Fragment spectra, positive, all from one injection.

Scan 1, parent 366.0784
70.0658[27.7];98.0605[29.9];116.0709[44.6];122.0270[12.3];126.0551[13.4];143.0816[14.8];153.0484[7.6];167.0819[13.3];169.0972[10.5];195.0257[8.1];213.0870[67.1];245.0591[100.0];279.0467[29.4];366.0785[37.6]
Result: Peaks explained: 245.0591 C9H13N2O4S+, 213.0870 C9H13N2O4+, 116.0709 C5H10NO2+. Best ion formula, uncertain: C12H20N3O6S2+. It comes off at 1.8 min. Energy setting: 30.

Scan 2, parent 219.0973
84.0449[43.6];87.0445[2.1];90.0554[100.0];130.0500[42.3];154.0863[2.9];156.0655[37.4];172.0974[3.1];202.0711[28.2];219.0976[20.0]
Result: Precursor loses NH3 to 202.0711, C5H7NO3 to 90.0554. [M+H]+ of C8H14N2O5, probably gamma-glutamyl-beta-alanine, NC(CCC(=O)NCCC(=O)O)C(=O)O. Class: Carboxylic acids and derivatives. It comes off at 2.0 min. Energy setting: 30.
Chance of each structure for C8H14N2O5 [M+H]+: 0.77 gamma-glutamyl-beta-alanine, NC(CCC(=O)NCCC(=O)O)C(=O)O; 0.04 CC(NC(=O)CCC(N)C(=O)O)C(=O)O; 0.19 none of these

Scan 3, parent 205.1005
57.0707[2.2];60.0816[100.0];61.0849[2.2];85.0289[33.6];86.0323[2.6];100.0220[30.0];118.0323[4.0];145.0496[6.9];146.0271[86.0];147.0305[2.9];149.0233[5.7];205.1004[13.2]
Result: Precursor loses C3H9N to 146.0271. Best ion formula, uncertain: C8H17N2O2S+. Class: Carboxylic acids and derivatives. It comes off at 2.1 min. Energy setting: 30.
Chance of each structure for C8H17N2O2S [M]+: 0.17 C[N+](C)(C)CC1NC(C(=O)O)CS1 (in silico); 0.83 none of these

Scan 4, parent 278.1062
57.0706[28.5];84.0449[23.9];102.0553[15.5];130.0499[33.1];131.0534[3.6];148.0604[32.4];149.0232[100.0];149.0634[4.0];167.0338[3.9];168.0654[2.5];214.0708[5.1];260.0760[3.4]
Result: [M+H]+ of C10H16N2O7, probably .gamma.-Glutamyl-L-glutamic Acid, NC(CCC(=O)NC(CCC(=O)O)C(=O)O)C(=O)O. Class: Carboxylic acids and derivatives. The selected precursor is its M+1 isotope peak. It comes off at 1.9 min. Energy setting: 30.

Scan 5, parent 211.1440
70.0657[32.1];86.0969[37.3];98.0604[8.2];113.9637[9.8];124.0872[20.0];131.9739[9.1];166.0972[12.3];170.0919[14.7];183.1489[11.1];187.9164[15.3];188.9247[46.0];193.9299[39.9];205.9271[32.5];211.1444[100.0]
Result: Best ion formula, uncertain: C11H19N2O2+. A better scan would help confirm this. The spectrum may be mixed. It comes off at 1.9 min. Energy setting: 30.

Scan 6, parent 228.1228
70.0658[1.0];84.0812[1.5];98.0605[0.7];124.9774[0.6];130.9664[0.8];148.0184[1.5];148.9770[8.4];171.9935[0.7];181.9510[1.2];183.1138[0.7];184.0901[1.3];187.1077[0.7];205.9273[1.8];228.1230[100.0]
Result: Best ion formula, uncertain: C11H18NO4+. A better scan would help confirm this. It comes off at 2.0 min. Energy setting: 30.

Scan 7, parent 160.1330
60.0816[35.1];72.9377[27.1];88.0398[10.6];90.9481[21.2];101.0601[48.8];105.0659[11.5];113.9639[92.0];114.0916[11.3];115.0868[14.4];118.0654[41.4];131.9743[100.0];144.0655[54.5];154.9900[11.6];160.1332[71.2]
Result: Precursor loses C3H9N to 101.0601. Fragment formulas: 114.0916 C6H12NO+, 101.0601 C5H9O2+, 60.0816 C3H10N+. Best ion formula, uncertain: C8H18NO2+. Much of the strong signal is not assigned to this ion. The spectrum may be mixed. It comes off at 1.9 min. Energy setting: 30.

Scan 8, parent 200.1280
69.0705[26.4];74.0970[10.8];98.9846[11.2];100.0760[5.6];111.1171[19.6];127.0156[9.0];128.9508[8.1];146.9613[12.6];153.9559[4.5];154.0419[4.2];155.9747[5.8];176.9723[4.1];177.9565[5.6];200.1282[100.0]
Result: Best ion formula, uncertain: C10H18NO3+. It comes off at 1.9 min. Energy setting: 30.

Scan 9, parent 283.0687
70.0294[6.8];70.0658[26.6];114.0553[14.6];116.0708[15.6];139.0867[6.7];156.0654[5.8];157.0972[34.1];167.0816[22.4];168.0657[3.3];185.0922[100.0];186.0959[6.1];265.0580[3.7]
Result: Precursor loses H3PO4 to 185.0922. Assigned ions: 185.0922 C8H13N2O3+, 157.0972 C7H13N2O2+, 70.0658 C4H8N+. [M+H]+ of C8H15N2O7P; probably NC(COP(=O)(O)O)C(=O)N1CCCC1C(=O)O or a near isomer. Class: Carboxylic acids and derivatives. It comes off at 2.0 min. Energy setting: 30.
Chance of each structure for C8H15N2O7P [M+H]+: 0.74 NC(COP(=O)(O)O)C(=O)N1CCCC1C(=O)O; 0.26 none of these

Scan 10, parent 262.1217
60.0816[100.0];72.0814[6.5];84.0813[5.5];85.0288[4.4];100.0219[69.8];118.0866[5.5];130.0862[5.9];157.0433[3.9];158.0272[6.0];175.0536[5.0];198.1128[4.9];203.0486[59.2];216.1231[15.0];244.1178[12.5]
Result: Precursor loses C3H9N to 203.0486. Best ion formula, uncertain: C10H20N3O3S+. This ion alone may not settle the call. It comes off at 2.1 min. Energy setting: 30.

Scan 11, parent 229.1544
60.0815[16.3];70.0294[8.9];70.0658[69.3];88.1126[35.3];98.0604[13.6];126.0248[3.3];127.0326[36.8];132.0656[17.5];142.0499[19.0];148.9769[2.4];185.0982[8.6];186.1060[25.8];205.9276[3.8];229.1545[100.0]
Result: Best ion formula, uncertain: C11H21N2O3+. A better scan would help confirm this. It comes off at 1.9 min. Energy setting: 30.

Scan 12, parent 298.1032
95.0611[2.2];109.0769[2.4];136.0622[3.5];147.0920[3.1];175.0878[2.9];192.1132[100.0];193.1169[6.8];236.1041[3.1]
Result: Candidate ion formulas, none certain: C12H16N3O6+ (score 0.87, explains 66%). Top candidate: [M+H]+ of C12H15N3O6. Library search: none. It comes off at 2.0 min. Energy setting: 30.

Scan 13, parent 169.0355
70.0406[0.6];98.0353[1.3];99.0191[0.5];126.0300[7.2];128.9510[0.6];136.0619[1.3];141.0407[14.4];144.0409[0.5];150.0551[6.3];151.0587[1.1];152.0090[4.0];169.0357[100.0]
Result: Precursor loses NH3 to 152.0090, CO to 141.0407, HNCO to 126.0300. Peaks explained: 141.0407 C4H5N4O2+, 126.0300 C4H4N3O2+, 98.0353 C3H4N3O+. Tentatively Uric acid, O=c1[nH]c(=O)c2[nH]c(O)nc2[nH]1 (C5H4N4O3, [M+H]+). It comes off at 2.1 min. Energy setting: 30.
Chance of each structure for C5H4N4O3 [M+H]+: 0.60 Uric acid, O=c1[nH]c(=O)c2[nH]c(O)nc2[nH]1; 0.12 2,4-dihydro-1H-pyrazolo[4,3-d]pyrimidine-3,5,7-trione, O=c1[nH]c(=O)c2[nH][nH]c(=O)c2[nH]1; 0.04 3-hydroxy-7,9-dihydropurine-2,8-dione, O=c1[nH]c2cnc(=O)n(O)c2[nH]1; 0.03 (2,4,6-trioxo-1,3-diazinan-5-yl)cyanamide, N#CNC1C(=O)NC(=O)NC1=O; 0.21 none of these

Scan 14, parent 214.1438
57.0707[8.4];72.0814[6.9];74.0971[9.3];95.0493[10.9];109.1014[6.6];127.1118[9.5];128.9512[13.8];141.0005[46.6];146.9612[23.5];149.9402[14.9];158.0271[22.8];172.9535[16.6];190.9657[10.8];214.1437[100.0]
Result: Best ion formula, uncertain: C11H20NO3+. A better scan would help confirm this. The spectrum may be mixed. It comes off at 1.9 min. Energy setting: 30.

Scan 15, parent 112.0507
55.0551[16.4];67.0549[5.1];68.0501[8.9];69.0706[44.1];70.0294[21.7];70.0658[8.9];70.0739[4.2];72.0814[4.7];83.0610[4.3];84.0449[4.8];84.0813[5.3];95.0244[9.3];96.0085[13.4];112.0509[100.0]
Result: Precursor loses NH3 to 95.0244. The ion is C4H6N3O+. A better scan would help confirm this. It comes off at 2.0 min. Energy setting: 30.

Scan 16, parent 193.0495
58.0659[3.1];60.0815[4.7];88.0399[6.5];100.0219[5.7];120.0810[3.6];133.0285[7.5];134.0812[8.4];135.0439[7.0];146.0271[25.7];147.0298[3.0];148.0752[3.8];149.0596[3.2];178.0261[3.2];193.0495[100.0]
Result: Precursor loses CO2 to 149.0596, C2H4O2 to 133.0285. Fragments with one fitting formula: 88.0399 C3H6NO2+. No confident formula. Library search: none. It comes off at 1.9 min. Energy setting: 30.

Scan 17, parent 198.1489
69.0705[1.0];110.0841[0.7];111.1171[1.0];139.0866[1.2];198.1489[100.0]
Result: Peaks explained: 111.1171 C8H15+, 69.0705 C5H9+. Best ion formula, uncertain: C11H20NO2+. It comes off at 2.1 min. Energy setting: 30.

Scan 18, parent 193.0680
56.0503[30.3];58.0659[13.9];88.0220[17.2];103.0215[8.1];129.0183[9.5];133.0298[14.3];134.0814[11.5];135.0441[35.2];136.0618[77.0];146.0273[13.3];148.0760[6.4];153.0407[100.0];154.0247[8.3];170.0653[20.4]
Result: No confident formula. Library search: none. It comes off at 2.1 min. Energy setting: 30.

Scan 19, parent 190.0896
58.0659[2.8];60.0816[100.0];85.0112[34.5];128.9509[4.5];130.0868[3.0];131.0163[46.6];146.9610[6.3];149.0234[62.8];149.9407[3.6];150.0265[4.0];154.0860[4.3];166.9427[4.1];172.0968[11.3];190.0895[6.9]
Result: Precursor loses C3H9N to 131.0163. No confident formula. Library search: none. The spectrum may be mixed. It comes off at 1.9 min. Energy setting: 30.

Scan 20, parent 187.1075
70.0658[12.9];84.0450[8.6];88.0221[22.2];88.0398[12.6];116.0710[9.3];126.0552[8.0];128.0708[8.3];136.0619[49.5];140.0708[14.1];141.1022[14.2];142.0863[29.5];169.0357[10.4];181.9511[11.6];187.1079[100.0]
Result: Precursor loses CH3NO to 142.0863, CH2O2 to 141.1022. Ion C8H15N2O3+, likely [M+H]+ of C8H14N2O3; structure open. Class: Carboxylic acids and derivatives. It comes off at 2.1 min. Energy setting: 30.

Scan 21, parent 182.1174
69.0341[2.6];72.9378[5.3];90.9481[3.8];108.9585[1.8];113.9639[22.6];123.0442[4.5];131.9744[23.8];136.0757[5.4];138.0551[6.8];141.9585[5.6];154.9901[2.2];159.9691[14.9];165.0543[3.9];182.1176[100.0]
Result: Precursor loses C2H6O to 136.0757, C3H9N to 123.0442. Main product ions: 138.0551 C7H8NO2+, 136.0757 C8H10NO+. Best ion formula, uncertain: C10H16NO2+. It comes off at 2.0 min. Energy setting: 30.

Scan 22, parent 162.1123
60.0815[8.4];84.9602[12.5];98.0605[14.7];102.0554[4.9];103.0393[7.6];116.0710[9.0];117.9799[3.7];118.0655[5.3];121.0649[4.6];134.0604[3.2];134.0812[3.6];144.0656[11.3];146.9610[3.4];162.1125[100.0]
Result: Precursor loses C2H4 to 134.0812, C2H6O to 116.0710, C3H9N to 103.0393. The ion is C7H16NO3+. It comes off at 1.8 min. Energy setting: 30.

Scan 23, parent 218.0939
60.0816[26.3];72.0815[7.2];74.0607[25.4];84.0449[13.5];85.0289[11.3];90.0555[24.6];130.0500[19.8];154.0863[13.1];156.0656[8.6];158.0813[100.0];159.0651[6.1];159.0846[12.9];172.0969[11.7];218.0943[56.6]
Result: Fragments with one fitting formula: 90.0555 C3H8NO2+, 84.0449 C4H6NO+, 74.0607 C3H8NO+. No confident formula. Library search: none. The spectrum may be mixed. It comes off at 2.1 min. Energy setting: 30.

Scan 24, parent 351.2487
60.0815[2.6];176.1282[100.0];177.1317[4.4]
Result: Possibly a dimer of the ion at 176.1282. Candidate ion formulas, none certain: C16H35N2O6+ (score 0.86, explains 78%). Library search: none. It comes off at 2.1 min. Energy setting: 30.

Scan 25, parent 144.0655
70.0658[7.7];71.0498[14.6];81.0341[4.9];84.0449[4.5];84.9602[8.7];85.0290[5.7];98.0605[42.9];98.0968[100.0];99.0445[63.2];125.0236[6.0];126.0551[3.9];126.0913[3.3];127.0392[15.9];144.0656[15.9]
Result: Precursor loses CH3NO to 99.0445, CH2O2 to 98.0605. The ion is C6H10NO3+. The spectrum may be mixed. It comes off at 2.0 min. Energy setting: 30.

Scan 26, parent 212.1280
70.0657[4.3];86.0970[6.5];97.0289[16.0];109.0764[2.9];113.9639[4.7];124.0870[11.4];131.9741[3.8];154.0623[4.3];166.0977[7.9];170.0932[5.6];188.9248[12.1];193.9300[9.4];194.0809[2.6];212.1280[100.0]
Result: Best ion formula, uncertain: C11H18NO3+. This ion alone may not settle the call. The spectrum may be mixed. It comes off at 1.9 min. Energy setting: 30.

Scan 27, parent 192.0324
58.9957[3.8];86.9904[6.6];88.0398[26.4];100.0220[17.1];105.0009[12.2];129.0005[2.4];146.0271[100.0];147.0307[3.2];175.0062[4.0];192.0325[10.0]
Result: Precursor loses CH2O2 to 146.0271. Peaks explained: 146.0271 C5H8NO2S+, 100.0220 C4H6NS+, 88.0398 C3H6NO2+. Tentatively 2-methyl-1,3-thiazolidine-2,4-dicarboxylic acid, CC1(C(=O)O)NC(C(=O)O)CS1 (C6H9NO4S, [M+H]+). It comes off at 2.0 min. Energy setting: 30.
Chance of each structure for C6H9NO4S [M+H]+: 0.50 2-methyl-1,3-thiazolidine-2,4-dicarboxylic acid, CC1(C(=O)O)NC(C(=O)O)CS1; 0.08 2-(carboxymethyl)-1,3-thiazolidine-4-carboxylic acid, O=C(O)CC1NC(C(=O)O)CS1; 0.05 2-methyl-1,3-thiazolidine-2,5-dicarboxylic acid, CC1(C(=O)O)NCC(C(=O)O)S1; 0.04 thiomorpholine-3,5-dicarboxylic acid, O=C(O)C1CSCC(C(=O)O)N1; 0.33 none of these

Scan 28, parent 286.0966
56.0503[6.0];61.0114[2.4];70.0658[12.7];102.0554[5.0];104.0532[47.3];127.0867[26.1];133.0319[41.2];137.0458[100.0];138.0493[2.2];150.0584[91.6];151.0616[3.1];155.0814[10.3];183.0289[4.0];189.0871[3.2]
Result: Fragments with one fitting formula: 137.0458 C5H5N4O+, 127.0867 C6H11N2O+, 70.0658 C4H8N+. Candidate ion formulas, none certain: C10H16N5O3S+ (score 0.84, explains 85%). Top candidate: [M+H]+ of C10H15N5O3S. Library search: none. It comes off at 2.1 min. Energy setting: 30.

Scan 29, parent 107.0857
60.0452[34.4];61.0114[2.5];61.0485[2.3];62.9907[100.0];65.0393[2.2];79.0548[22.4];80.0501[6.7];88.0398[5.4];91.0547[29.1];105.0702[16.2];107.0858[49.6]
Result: Assigned ions: 91.0547 C7H7+, 79.0548 C6H7+. The ion is C8H11+. The spectrum may be mixed. It comes off at 2.0 min. Energy setting: 30.

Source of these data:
Source: Mus musculus
Acquired on: Thermo Q Exactive Orbitrap
Study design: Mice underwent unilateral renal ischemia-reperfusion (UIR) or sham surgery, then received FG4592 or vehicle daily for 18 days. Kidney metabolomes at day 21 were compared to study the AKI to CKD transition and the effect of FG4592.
Sample metadata: treatment: unilateral ischemia-reperfusion (UIR); material: kidney; time: day 21 after surgery; method: positive mode; strain: C57BL/6
Study: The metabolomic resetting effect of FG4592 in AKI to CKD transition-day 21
